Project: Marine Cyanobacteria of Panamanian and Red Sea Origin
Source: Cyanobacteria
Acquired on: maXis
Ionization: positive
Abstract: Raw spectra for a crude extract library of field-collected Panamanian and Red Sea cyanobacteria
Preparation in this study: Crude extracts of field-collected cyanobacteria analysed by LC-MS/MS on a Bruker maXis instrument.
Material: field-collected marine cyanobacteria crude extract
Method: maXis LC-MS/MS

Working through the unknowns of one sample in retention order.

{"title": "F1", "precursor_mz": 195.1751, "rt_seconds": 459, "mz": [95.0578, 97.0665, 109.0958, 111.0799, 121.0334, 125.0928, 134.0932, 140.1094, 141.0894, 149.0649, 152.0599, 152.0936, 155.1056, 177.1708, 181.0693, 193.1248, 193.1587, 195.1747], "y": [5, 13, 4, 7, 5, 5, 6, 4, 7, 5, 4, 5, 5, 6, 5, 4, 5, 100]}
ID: Best ion formula, uncertain: C13H23O+.

{"title": "F2", "precursor_mz": 482.3621, "rt_seconds": 460, "mz": [98.9872, 104.1075, 105.1107, 124.9983, 166.0632, 173.0265, 184.0728, 185.0755, 209.0842, 277.1612, 297.1999, 299.2861, 308.2981, 309.3014, 313.2751, 339.2882, 340.2912, 341.2631, 383.2513, 393.2343, 397.6661, 419.2542, 449.2610, 456.1962, 463.2982, 480.2351, 480.3055, 482.3611], "y": [1, 20, 3, 7, 2, 1, 21, 2, 2, 2, 2, 3, 2, 2, 15, 15, 9, 1, 1, 1, 2, 2, 1, 1, 3, 2, 3, 100], "annotation": ["", "C5H14NO+", "", "C2H6O4P+", "", "", "", "", "", "", "", "", "", "", "C19H37O3+", "C21H39O3+", "", "", "", "", "", "", "", "", "", "", "", "C24H53NO6P+ precursor"]}
ID: Tentatively the lipid LPC O-16:0 (C24H52NO6P, [M+H]+).

{"title": "F3", "precursor_mz": 237.1857, "rt_seconds": 466, "mz": [91.9196, 105.0349, 111.0436, 111.0722, 122.0990, 123.0422, 124.0514, 125.0584, 126.0621, 137.0591, 138.0661, 146.0970, 151.0736, 153.0569, 169.0988, 177.0983, 179.1057, 181.1183, 193.1114, 196.8305, 207.1506, 220.2227, 221.2336, 222.1571, 235.1303, 235.1689, 235.2036, 237.1853], "y": [1, 1, 2, 1, 1, 1, 10, 3, 1, 6, 1, 1, 2, 1, 1, 1, 2, 1, 1, 1, 1, 1, 1, 1, 1, 17, 3, 100], "annotation": ["", "C7H5O+", "C6H7O2+", "", "", "C7H7O2+", "", "C7H9O2+", "", "C8H9O2+", "", "", "C9H11O2+", "", "", "", "C11H15O2+", "", "", "", "", "", "", "", "", "", "", "C15H25O2+ precursor"]}
ID: C15H25O2+; most likely C15H24O2 as [M+H]+. No structure assigned.
Chance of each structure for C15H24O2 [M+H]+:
CCCCCCCCCc1cc(=O)cc(C)o1 (in silico), p=5%
4-methyl-6-nonylpyran-2-one, CCCCCCCCCc1cc(C)cc(=O)o1, p=5%
none of these, p=90%

{"title": "F4", "precursor_mz": 438.2993, "rt_seconds": 466, "mz": [98.9864, 137.0991, 155.0108, 178.0710, 184.0791, 212.1175, 231.1709, 251.0842, 266.2828, 267.2873, 269.1170, 284.2965, 286.3032, 292.1812, 341.1773, 346.3308, 395.2568, 396.1849, 397.2703, 405.6575, 408.2453, 420.2854, 421.2925, 422.2943, 433.1897, 435.3329, 436.3211, 438.2977], "y": [5, 5, 11, 5, 4, 5, 5, 7, 35, 6, 7, 20, 4, 6, 4, 5, 11, 4, 18, 5, 5, 7, 7, 5, 4, 5, 4, 100], "annotation": ["", "", "C3H8O5P+", "", "", "", "", "", "C18H36N+", "", "C10H22O6P+", "C18H38NO+", "", "", "", "C20H44NO3+", "C19H40O6P+", "", "C19H42O6P+", "", "", "C21H43NO5P+", "", "", "", "", "", "C21H45NO6P+ precursor"]}
ID: Best ion formula, uncertain: C21H45NO6P+.

{"title": "F5", "precursor_mz": 963.7180, "rt_seconds": 468, "mz": [104.1075, 146.9816, 184.0705, 241.0054, 434.3326, 445.2715, 482.2197, 482.3622, 483.3624, 483.4245, 483.5003, 504.3446, 505.3513, 509.4103, 510.4073, 522.3481, 531.3919, 726.3828, 866.0859, 961.7013, 963.7148], "y": [32, 6, 26, 6, 4, 11, 7, 100, 37, 5, 4, 13, 7, 10, 4, 4, 4, 6, 6, 6, 90], "annotation": ["C5H14NO+", "", "", "", "", "", "", "", "", "", "", "", "", "", "", "", "C26H61O6P2+", "", "", "", "C48H105N2O12P2+ precursor"]}
ID: Best ion formula, uncertain: C48H105N2O12P2+. Class: Glycerophospholipids.

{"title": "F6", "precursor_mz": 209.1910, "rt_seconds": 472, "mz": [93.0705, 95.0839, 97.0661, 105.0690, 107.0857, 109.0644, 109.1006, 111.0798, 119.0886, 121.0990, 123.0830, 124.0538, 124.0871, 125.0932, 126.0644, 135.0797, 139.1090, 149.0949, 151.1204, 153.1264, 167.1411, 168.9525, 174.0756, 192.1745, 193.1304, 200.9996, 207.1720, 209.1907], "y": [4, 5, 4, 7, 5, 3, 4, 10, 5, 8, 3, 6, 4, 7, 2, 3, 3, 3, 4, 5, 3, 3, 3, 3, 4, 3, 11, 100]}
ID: Best ion formula, uncertain: C14H25O+.

{"title": "F7", "precursor_mz": 504.3431, "rt_seconds": 474, "mz": [75.8902, 98.9855, 99.0025, 104.1073, 124.9997, 127.0736, 136.9292, 139.9220, 166.0609, 184.0727, 223.0898, 235.1689, 245.1181, 277.2217, 283.2115, 298.2124, 301.1410, 308.3049, 313.0999, 350.7197, 367.2816, 368.2902, 370.1594, 445.2575, 485.3587, 487.3372, 502.3597, 504.3439], "y": [4, 4, 7, 90, 39, 4, 5, 4, 12, 100, 4, 4, 5, 4, 5, 4, 5, 4, 4, 4, 37, 6, 4, 5, 4, 4, 5, 8], "annotation": ["", "", "", "C5H14NO+", "C2H6O4P+", "C7H11O2+", "", "", "C5H13NO3P+", "", "", "C15H23O2+", "C15H17O3+", "", "", "C13H33NO4P+", "", "", "", "", "", "C18H43NO4P+", "", "", "", "", "", "C26H51NO6P+ precursor"]}
ID: Best ion formula, uncertain: C26H51NO6P+. Class: Glycerophospholipids.

{"title": "F8", "precursor_mz": 259.1126, "rt_seconds": 475, "mz": [97.1030, 99.0408, 105.0336, 106.0361, 109.0982, 125.0000, 125.1328, 127.0379, 137.1333, 144.0954, 146.1028, 152.0611, 153.0694, 171.0817, 181.0643, 182.0617, 184.0712, 195.0166, 205.7561, 207.9442, 221.2240, 224.0942, 239.2000, 241.1213, 257.1356, 257.1909, 257.2465, 259.1098], "y": [3, 6, 23, 8, 3, 3, 3, 5, 3, 4, 3, 9, 17, 5, 32, 9, 3, 5, 4, 4, 4, 4, 3, 3, 3, 4, 3, 100], "annotation": ["", "", "C7H5O+", "", "", "", "", "", "", "", "", "", "C12H9+", "C12H11O+", "C13H9O+", "", "", "", "", "", "", "", "", "", "", "", "", "C19H15O+ precursor"]}
ID: Best ion formula, uncertain: C19H15O+.
Chance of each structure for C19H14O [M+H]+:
O=C(c1ccccc1)c1ccc(-c2ccccc2)cc1, p=38%
none of these, p=62%

{"title": "F9", "precursor_mz": 496.3773, "rt_seconds": 477, "mz": [47.0187, 104.1069, 105.1102, 124.9992, 166.0653, 169.0819, 173.0501, 184.0725, 194.9971, 209.1891, 274.1693, 291.2357, 301.1399, 349.1013, 353.3027, 354.3091, 387.2298, 389.2950, 393.2013, 393.2655, 395.7767, 411.2895, 412.2904, 412.6737, 433.2696, 494.2220, 494.3570, 496.3748], "y": [3, 12, 3, 7, 5, 4, 4, 20, 4, 9, 4, 3, 6, 3, 7, 4, 4, 3, 3, 6, 3, 10, 4, 4, 3, 3, 5, 100], "annotation": ["", "C5H14NO+", "", "C2H6O4P+", "", "", "", "", "", "C14H25O+", "", "", "", "", "C22H41O3+", "", "", "", "", "", "", "C20H44O6P+", "", "", "", "", "", "C25H55NO6P+ precursor"]}
ID: Best ion formula, uncertain: C25H55NO6P+. Class: Glycerophospholipids.

{"title": "F10", "precursor_mz": 452.3145, "rt_seconds": 481, "mz": [98.0300, 98.9828, 111.0429, 124.9994, 142.0235, 155.0099, 159.0764, 173.9603, 184.0753, 209.1912, 231.1715, 242.1276, 245.1064, 245.1849, 246.1923, 254.1695, 280.2992, 281.3031, 298.3119, 299.3051, 310.2173, 313.3083, 409.2726, 411.2853, 434.2966, 436.3185, 449.3427, 452.3131], "y": [4, 10, 4, 7, 5, 13, 7, 4, 4, 7, 5, 7, 4, 8, 5, 4, 71, 25, 18, 5, 5, 10, 6, 26, 14, 9, 6, 100], "annotation": ["", "H4O4P+", "C6H7O2+", "C2H6O4P+", "", "C3H8O5P+", "", "", "", "C14H25O+", "", "", "", "", "", "", "C19H38N+", "", "C19H40NO+", "", "C14H33NO4P+", "C20H41O2+", "C20H42O6P+", "C20H44O6P+", "", "", "", "C22H47NO6P+ precursor"]}
ID: Best ion formula, uncertain: C22H47NO6P+.

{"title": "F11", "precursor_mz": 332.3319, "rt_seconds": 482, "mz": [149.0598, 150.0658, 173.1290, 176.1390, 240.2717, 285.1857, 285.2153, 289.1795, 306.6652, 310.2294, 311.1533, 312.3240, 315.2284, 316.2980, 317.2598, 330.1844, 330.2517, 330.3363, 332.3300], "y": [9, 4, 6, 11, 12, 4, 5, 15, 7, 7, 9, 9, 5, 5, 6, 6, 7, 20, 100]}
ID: Best ion formula, uncertain: C23H42N+. This scan alone may not settle the call.

{"title": "F12", "precursor_mz": 771.4874, "rt_seconds": 482, "mz": [138.0603, 149.0578, 177.1223, 184.0739, 276.0090, 291.2235, 331.1618, 387.1779, 404.3557, 454.3255, 464.3108, 496.3630, 518.3572, 542.2917, 596.2126, 767.5399, 768.5294, 769.4742, 771.4844], "y": [4, 4, 4, 6, 4, 4, 3, 3, 2, 3, 3, 6, 4, 3, 4, 3, 4, 3, 100], "annotation": ["", "", "C7H17N2O3+", "", "", "", "", "", "C26H46NO2+", "", "C23H47NO6P+", "C28H50NO6+", "C27H53NO6P+", "", "", "", "", "", "C40H72N2O10P+ precursor"]}
ID: Tentatively the lipid PS 34:5 (C40H68NO10P, [M+NH4]+). This scan alone may not settle the call.

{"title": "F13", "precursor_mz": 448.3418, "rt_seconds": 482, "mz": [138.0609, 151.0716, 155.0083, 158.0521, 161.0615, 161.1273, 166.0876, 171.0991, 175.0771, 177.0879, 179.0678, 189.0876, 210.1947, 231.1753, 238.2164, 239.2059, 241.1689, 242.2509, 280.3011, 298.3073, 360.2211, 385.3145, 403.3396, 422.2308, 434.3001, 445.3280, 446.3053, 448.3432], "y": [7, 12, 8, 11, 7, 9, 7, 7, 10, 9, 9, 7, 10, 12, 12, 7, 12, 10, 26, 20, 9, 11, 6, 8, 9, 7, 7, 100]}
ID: Best ion formula, uncertain: C27H46NO4+.

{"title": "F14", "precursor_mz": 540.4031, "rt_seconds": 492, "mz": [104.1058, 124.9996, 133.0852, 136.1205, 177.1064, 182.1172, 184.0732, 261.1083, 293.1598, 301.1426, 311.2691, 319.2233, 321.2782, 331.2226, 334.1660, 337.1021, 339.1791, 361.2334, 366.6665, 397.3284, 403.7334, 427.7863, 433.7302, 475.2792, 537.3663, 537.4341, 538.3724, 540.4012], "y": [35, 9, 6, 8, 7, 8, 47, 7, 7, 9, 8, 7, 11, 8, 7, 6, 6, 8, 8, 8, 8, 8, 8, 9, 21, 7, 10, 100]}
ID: C27H59NO7P+; most likely C27H58NO7P as [M+H]+. No structure assigned.

{"title": "F15", "precursor_mz": 536.4088, "rt_seconds": 495, "mz": [104.1050, 120.9655, 124.9981, 153.1008, 184.0742, 187.1475, 189.0335, 209.1832, 223.1971, 224.2147, 267.1868, 301.1387, 302.1594, 303.7186, 310.2791, 311.2145, 313.2087, 315.2405, 316.2536, 317.1703, 330.3384, 332.2279, 371.2274, 412.2654, 523.3630, 534.3079, 534.3882, 536.4033], "y": [26, 7, 23, 7, 100, 11, 9, 9, 6, 8, 13, 14, 7, 7, 12, 6, 9, 7, 10, 11, 9, 7, 7, 7, 7, 10, 41, 42], "annotation": ["", "", "C2H6O4P+", "", "", "C14H19+", "", "", "", "", "", "", "", "", "", "", "", "", "", "", "C20H44NO2+", "", "", "", "", "", "", "C28H59NO6P+ precursor"]}
ID: C28H59NO6P+; most likely C28H58NO6P as [M+H]+. No structure assigned.

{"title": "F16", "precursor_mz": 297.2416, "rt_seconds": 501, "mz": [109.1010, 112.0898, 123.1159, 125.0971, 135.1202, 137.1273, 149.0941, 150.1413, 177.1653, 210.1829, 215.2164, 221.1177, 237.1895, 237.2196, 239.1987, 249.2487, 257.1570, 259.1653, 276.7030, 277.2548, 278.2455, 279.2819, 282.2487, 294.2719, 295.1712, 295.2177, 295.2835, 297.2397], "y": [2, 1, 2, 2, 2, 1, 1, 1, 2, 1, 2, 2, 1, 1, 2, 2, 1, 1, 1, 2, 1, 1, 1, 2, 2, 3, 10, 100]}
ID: Best ion formula, uncertain: C18H33O3+. This scan alone may not settle the call.

{"title": "F17", "precursor_mz": 239.2016, "rt_seconds": 501, "mz": [95.0847, 98.9774, 108.0855, 109.0644, 109.0988, 110.0681, 115.1210, 123.0780, 123.1164, 127.0733, 137.1283, 151.1382, 153.1279, 153.1599, 153.9880, 155.1085, 180.1844, 183.1379, 184.1391, 193.1972, 201.1508, 206.1912, 211.2436, 220.2108, 221.1924, 237.1835, 237.2218, 239.2006], "y": [3, 2, 2, 4, 3, 2, 2, 2, 3, 2, 4, 2, 3, 2, 2, 2, 2, 39, 5, 2, 2, 3, 2, 2, 3, 7, 5, 100], "annotation": ["C7H11+", "", "", "C7H9O+", "", "", "", "", "C9H15+", "", "", "", "C10H17O+", "", "", "C9H15O2+", "", "C11H19O2+", "", "C14H25+", "", "", "", "", "C15H25O+", "", "", "C15H27O2+ precursor"]}
ID: C15H27O2+; most likely C15H26O2 as [M+H]+. No structure assigned.
Chance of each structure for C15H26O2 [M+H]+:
2-hexyl-4-pentyl-2H-furan-5-one, CCCCCCC1C=C(CCCCC)C(=O)O1, p=11%
4-hexyl-2-pentyl-2H-furan-5-one, CCCCCCC1=CC(CCCCC)OC1=O, p=4%
none of these, p=85%

{"title": "F18", "precursor_mz": 550.3868, "rt_seconds": 506, "mz": [104.1050, 124.9999, 166.0628, 173.0833, 174.0885, 184.0733, 185.0766, 210.9631, 231.0570, 278.1934, 291.1008, 328.2042, 329.2455, 331.2283, 367.3228, 371.2195, 378.2737, 409.3360, 410.6674, 411.2480, 437.8312, 438.7763, 513.3602, 532.3668, 533.3831, 548.2895, 548.3390, 550.3864], "y": [20, 10, 8, 18, 8, 81, 11, 10, 8, 9, 9, 9, 9, 12, 14, 10, 10, 12, 8, 8, 8, 8, 8, 10, 13, 9, 11, 100], "annotation": ["", "C2H6O4P+", "C5H13NO3P+", "", "", "", "", "", "", "", "", "", "", "", "C23H43O3+", "C16H36O7P+", "C19H41NO4P+", "C25H45O4+", "", "C19H40O7P+", "", "", "", "", "", "", "", "C28H57NO7P+ precursor"]}
ID: Likely the lipid LPC 20:1 (C28H56NO7P, [M+H]+).

{"title": "F19", "precursor_mz": 532.3788, "rt_seconds": 506, "mz": [104.1047, 125.0038, 137.0476, 137.0956, 184.0752, 223.2081, 239.2053, 245.1915, 263.1277, 277.1573, 286.1375, 297.2424, 299.1830, 302.1490, 307.2550, 308.2596, 309.2063, 309.2439, 309.2779, 311.2540, 312.2688, 415.2505, 423.5100, 473.3003, 474.3122, 499.3069, 529.8570, 532.3801], "y": [30, 7, 9, 8, 44, 15, 10, 9, 14, 8, 10, 39, 8, 14, 23, 8, 7, 8, 27, 26, 11, 9, 10, 58, 18, 9, 8, 100], "annotation": ["", "", "", "C9H13O+", "", "C15H27O+", "", "C17H25O+", "", "", "", "C18H33O3+", "", "C14H25NO4P+", "", "", "", "C19H33O3+", "C20H37O2+", "", "", "", "", "C25H46O6P+", "", "", "", "C28H55NO6P+ precursor"]}
ID: Best ion formula, uncertain: C28H55NO6P+. Another ion of the same compound would help confirm this.
